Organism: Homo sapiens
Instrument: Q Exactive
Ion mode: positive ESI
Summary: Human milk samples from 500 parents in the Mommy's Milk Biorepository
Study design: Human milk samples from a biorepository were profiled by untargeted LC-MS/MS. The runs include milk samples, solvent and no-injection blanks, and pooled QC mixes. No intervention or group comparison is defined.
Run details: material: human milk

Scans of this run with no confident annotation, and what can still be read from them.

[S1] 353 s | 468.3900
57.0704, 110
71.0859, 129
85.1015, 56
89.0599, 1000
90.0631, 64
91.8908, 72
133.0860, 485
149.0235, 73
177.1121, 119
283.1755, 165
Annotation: Tentatively Hexaethylene glycol monododecyl ether, CCCCCCCCCCCCOCCOCCOCCOCCOCCOCCO or a related isomer (C24H50O7, [M+NH4]+). (p = 0.60).
Chance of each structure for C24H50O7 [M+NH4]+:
Hexaethylene glycol monododecyl ether, CCCCCCCCCCCCOCCOCCOCCOCCOCCOCCO, p=0.60
something else, p=0.40
Assigned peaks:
m/z 283.1755 C12H27O7+
m/z 85.1015 C6H13+
m/z 71.0859 C5H11+
m/z 57.0704 C4H9+

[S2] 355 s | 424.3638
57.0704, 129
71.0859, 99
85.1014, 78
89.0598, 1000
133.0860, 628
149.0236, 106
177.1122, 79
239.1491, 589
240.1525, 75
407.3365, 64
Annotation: [M+NH4]+ of C22H46O6; probably Laureth-5, CCCCCCCCCCCCOCCOCCOCCOCCOCCO or a near isomer. (p = 0.77).
Chance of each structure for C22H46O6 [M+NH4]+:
Laureth-5, CCCCCCCCCCCCOCCOCCOCCOCCOCCO, p=0.48
CCCCCCCCCCC(C)OCCOCCOCCOCCOCCO, p=0.17
CCCCCCCCCC(CC)OCCOCCOCCOCCOCCO, p=0.09
CCCCCCCC(CCCC)OCCOCCOCCOCCOCCO, p=0.04
something else, p=0.22
Assigned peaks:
m/z 407.3365 C22H47O6+ (loss of NH3)
m/z 239.1491 C10H23O6+
m/z 85.1014 C6H13+
m/z 71.0859 C5H11+
m/z 57.0704 C4H9+

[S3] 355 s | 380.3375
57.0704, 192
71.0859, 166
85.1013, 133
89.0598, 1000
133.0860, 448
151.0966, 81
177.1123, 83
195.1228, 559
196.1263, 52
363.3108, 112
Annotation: [M+NH4]+ of C20H42O5; probably 3,6,9,12-Tetraoxatetracosan-1-ol, CCCCCCCCCCCCOCCOCCOCCOCCO or a near isomer. (p = 0.80).
Chance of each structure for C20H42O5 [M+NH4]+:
3,6,9,12-Tetraoxatetracosan-1-ol, CCCCCCCCCCCCOCCOCCOCCOCCO, p=0.80
2-[2-[2-[2-(5-methylundecoxy)ethoxy]ethoxy]ethoxy]ethanol, CCCCCCC(C)CCCCOCCOCCOCCOCCO, p=0.05
something else, p=0.15
Assigned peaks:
m/z 363.3108 C20H43O5+ (loss of NH3)
m/z 195.1228 C8H19O5+
m/z 151.0966 C6H15O4+
m/z 85.1013 C6H13+
m/z 71.0859 C5H11+
m/z 57.0704 C4H9+

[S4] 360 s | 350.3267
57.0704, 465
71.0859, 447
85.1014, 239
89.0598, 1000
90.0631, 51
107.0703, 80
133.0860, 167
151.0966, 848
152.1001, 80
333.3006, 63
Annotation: Tentatively 2-[2-(2-tridecoxyethoxy)ethoxy]ethanol, CCCCCCCCCCCCCOCCOCCOCCO or a related isomer (C19H40O4, [M+NH4]+). Likely class: Organooxygen compounds. (p = 0.58).
Chance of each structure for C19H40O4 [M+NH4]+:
2-[2-(2-tridecoxyethoxy)ethoxy]ethanol, CCCCCCCCCCCCCOCCOCCOCCO, p=0.58
2-[2-[2-(11-methyldodecoxy)ethoxy]ethoxy]ethanol, CC(C)CCCCCCCCCCOCCOCCOCCO, p=0.07
something else, p=0.35
Assigned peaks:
m/z 333.3006 C19H41O4+ (loss of NH3)
m/z 151.0966 C6H15O4+
m/z 107.0703 C4H11O3+
m/z 85.1014 C6H13+
m/z 71.0859 C5H11+
m/z 57.0704 C4H9+

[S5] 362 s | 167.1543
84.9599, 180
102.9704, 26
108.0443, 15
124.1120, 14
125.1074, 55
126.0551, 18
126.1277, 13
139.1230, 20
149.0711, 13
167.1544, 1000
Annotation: Best ion formula, uncertain: C10H19N2+. Possibly formed in the source.

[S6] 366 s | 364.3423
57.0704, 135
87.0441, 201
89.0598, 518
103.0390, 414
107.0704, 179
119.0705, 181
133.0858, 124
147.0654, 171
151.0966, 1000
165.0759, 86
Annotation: Best ion formula, uncertain: C20H46NO4+. (p = 0.50).
Chance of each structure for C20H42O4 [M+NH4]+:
2-[2-(2-tetradecoxyethoxy)ethoxy]ethanol, CCCCCCCCCCCCCCOCCOCCOCCO, p=0.25
2-[2-(2-tetradecan-2-yloxyethoxy)ethoxy]ethanol, CCCCCCCCCCCCC(C)OCCOCCOCCO, p=0.06
something else, p=0.69
Assigned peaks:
m/z 151.0966 C6H15O4+
m/z 119.0705 C5H11O3+
m/z 107.0704 C4H11O3+
m/z 103.0390 C4H7O3+
m/z 87.0441 C4H7O2+
m/z 57.0704 C4H9+

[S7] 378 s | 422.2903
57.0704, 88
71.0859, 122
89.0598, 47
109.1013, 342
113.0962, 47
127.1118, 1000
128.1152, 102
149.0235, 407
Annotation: Likely formula C24H36O5 ([M+NH4]+, ion C24H40NO5+). (p = 0.71).
Chance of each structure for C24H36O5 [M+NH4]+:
CCCCC(CC)COC(=O)c1ccccc1C(=O)OCC(CC)CCC(C)=O (in silico), p=0.11
something else, p=0.89
Assigned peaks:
m/z 149.0235 C8H5O3+
m/z 127.1118 C8H15O+
m/z 113.0962 C7H13O+
m/z 109.1013 C8H13+
m/z 71.0859 C5H11+
m/z 57.0704 C4H9+

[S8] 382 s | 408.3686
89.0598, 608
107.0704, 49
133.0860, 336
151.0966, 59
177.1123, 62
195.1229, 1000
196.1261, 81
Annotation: Tentatively 2-[2-[2-(2-tetradecoxyethoxy)ethoxy]ethoxy]ethanol, CCCCCCCCCCCCCCOCCOCCOCCOCCO or a related isomer (C22H46O5, [M+NH4]+). (p = 0.63).
Chance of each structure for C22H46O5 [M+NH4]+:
2-[2-[2-(2-tetradecoxyethoxy)ethoxy]ethoxy]ethanol, CCCCCCCCCCCCCCOCCOCCOCCOCCO, p=0.63
something else, p=0.37
Assigned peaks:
m/z 195.1229 C8H19O5+
m/z 151.0966 C6H15O4+
m/z 107.0704 C4H11O3+
